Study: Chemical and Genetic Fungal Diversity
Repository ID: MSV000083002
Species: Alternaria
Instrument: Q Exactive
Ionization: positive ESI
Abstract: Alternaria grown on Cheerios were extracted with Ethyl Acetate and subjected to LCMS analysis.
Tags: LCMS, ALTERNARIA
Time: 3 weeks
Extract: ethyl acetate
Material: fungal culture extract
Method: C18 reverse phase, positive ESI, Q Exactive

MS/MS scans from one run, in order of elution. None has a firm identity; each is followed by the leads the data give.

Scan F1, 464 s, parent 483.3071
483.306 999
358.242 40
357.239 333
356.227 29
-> Ion formula probably C28H44NaO5+.
Candidates for C28H44O5 [M+Na]+, with the chance of each: Chaxine D, CC(C)C(C)CCC(C)C1CCC2C(=CC(=O)OC3(C)CCC(O)CC3=O)C(=O)CCC21C 23%; something else 77%
Annotated peaks: 483.306 C28H44NaO5+ (precursor); 357.239 C21H34NaO3+ (C7H10O2 lost)

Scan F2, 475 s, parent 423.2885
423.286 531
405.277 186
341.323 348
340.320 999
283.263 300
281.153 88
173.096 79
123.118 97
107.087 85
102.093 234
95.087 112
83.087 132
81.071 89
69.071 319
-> The ion is C28H39O3+. This scan alone may not settle the call.

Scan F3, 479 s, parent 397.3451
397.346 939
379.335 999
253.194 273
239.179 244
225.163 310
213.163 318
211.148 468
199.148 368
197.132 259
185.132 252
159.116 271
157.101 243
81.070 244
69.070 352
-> The ion is C28H45O+. Likely class: Steroids and steroid derivatives. This scan alone may not settle the call.
Annotated peaks: 397.346 C28H45O+ (precursor); 379.335 C28H43+ (H2O lost); 253.194 C19H25+ (C9H20O lost); 239.179 C18H23+ (C10H22O lost); 225.163 C17H21+ (C11H24O lost); 213.163 C16H21+ (C12H24O lost); 211.148 C16H19+ (C12H26O lost); 199.148 C15H19+ (C13H26O lost); 197.132 C15H17+; 185.132 C14H17+; 159.116 C12H15+; 157.101 C12H13+; 81.070 C6H9+; 69.070 C5H9+

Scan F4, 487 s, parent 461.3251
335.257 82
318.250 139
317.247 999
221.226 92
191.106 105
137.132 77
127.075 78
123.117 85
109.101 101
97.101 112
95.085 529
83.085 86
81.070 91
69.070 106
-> Ion C28H45O5+, likely [M+H]+ of C28H44O5; structure open.
Candidates for C28H44O5 [M+H]+, with the chance of each: Chaxine D, CC(C)C(C)CCC(C)C1CCC2C(=CC(=O)OC3(C)CCC(O)CC3=O)C(=O)CCC21C 37%; something else 63%
Annotated peaks: 335.257 C21H35O3+ (C7H10O2 lost); 317.247 C21H33O2+ (C7H12O3 lost); 221.226 C16H29+; 191.106 C12H15O2+; 137.132 C10H17+; 127.075 C7H11O2+; 123.117 C9H15+; 109.101 C8H13+; 97.101 C7H13+; 95.085 C7H11+; 83.085 C6H11+; 81.070 C6H9+; 69.070 C5H9+

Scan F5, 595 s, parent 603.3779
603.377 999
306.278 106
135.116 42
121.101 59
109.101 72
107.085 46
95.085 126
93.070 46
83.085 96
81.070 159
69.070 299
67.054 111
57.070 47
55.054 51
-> Ranked ion formulas (unconfirmed): C37H51N2O5+ 0.47. Small ions: 135.116 C10H15+, 109.101 C8H13+, 107.085 C8H11+, 95.085 C7H11+, 93.070 C7H9+, 83.085 C6H11+, 81.070 C6H9+, 69.070 C5H9+, 67.054 C5H7+, 57.070 C4H9+, 55.054 C4H7+.

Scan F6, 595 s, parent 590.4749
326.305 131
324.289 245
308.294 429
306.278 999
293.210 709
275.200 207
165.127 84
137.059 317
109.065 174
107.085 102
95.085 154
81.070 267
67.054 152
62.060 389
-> Ranked ion formulas (unconfirmed): C36H64NO5+ 0.44. Small ions: 165.127 C11H17O+, 137.059 C8H9O2+, 109.065 C7H9O+, 107.085 C8H11+, 95.085 C7H11+, 81.070 C6H9+, 67.054 C5H7+, 62.060 C2H8NO+.

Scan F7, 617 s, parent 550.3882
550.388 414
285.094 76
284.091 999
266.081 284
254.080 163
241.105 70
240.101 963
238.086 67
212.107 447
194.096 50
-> Ion formula probably C35H52NO4+.
Annotated peaks: 550.388 C35H52NO4+ (precursor); 284.091 C16H14NO4+; 266.081 C16H12NO3+; 254.080 C15H12NO3+; 240.101 C15H14NO2+; 238.086 C15H12NO2+; 212.107 C14H14NO+; 194.096 C14H12N+

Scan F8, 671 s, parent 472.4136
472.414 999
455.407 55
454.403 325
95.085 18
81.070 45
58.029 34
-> Ion C31H54NO2+, likely [M+H]+ of C31H53NO2; structure open.
Annotated peaks: 472.414 C31H54NO2+ (precursor); 454.403 C31H52NO+ (H2O lost); 95.085 C7H11+; 81.070 C6H9+; 58.029 C2H4NO+
